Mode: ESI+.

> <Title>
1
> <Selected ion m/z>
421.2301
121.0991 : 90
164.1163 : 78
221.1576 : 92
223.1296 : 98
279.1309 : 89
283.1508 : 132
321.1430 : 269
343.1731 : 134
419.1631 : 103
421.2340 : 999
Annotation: Tentative composition C18H39NaO7P+. This ion alone may not settle the call. RT = 249 s

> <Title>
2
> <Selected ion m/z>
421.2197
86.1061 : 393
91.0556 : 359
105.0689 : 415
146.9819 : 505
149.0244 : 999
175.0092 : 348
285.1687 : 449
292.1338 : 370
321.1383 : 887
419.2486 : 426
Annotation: Tentative composition C21H34NaO7+. RT = 256 s

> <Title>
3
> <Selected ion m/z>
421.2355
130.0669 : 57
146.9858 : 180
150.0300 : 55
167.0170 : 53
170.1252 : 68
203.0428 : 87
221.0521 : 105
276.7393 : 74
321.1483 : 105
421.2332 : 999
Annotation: Tentative composition C18H39NaO7P+. This scan alone may not settle the call. RT = 270 s

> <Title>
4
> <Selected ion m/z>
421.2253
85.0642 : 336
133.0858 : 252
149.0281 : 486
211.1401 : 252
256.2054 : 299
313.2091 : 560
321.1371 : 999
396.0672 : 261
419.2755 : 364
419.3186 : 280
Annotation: No confident match or formula. RT = 284 s

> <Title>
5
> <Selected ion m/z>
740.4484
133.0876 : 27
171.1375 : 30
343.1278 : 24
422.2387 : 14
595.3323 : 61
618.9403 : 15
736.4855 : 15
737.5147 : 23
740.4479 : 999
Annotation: Ranked ion formulas (unconfirmed): C39H67NO10P+ (score 0.15, explains 68%). RT = 306 s

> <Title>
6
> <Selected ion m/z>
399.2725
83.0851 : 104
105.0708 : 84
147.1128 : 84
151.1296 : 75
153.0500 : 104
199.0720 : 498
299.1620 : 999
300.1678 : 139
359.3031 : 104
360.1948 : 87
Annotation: Tentative composition C25H36NO3+. What was isolated is the M+1 isotope of that ion. RT = 434 s

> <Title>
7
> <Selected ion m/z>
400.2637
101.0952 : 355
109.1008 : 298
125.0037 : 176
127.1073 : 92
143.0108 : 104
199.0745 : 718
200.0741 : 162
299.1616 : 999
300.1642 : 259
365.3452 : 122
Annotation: Fragments with one fitting formula: 109.1008 C8H13+. RT = 471 s

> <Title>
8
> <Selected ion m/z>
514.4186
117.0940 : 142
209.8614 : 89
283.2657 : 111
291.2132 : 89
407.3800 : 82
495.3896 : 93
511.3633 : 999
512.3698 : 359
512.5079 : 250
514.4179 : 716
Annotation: Not annotated. RT = 512 s

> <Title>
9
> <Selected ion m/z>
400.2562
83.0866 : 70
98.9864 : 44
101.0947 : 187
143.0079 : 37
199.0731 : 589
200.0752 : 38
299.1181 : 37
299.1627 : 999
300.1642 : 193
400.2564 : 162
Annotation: Tentatively Tri(butoxyethyl)phosphate, CCCCOCCOP(=O)(OCCOCCCC)OCCOCCCC (C18H39O7P, [M+H]+). What was isolated is the M+1 isotope of that ion. RT = 547 s

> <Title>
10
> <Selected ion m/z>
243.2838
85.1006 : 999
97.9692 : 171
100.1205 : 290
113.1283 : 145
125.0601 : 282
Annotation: No annotation. RT = 551 s

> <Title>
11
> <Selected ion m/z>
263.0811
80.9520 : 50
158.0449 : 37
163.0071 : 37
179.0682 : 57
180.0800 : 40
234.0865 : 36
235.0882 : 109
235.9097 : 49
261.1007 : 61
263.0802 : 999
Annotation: C16H11N2O2+; most likely C16H10N2O2 as [M+H]+. No structure assigned. RT = 554 s

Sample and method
Organism: Homo sapiens
Acquired on: maXis
Preparation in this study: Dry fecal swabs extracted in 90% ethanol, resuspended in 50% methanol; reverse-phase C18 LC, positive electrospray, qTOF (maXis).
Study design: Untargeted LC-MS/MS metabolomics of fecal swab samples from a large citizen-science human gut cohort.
Sample: material: feces; clinical group: unhealthy (not otherwise specified); extract: 90% ethanol, resuspended in 50% methanol
Data set: AmericanGut3K dataset
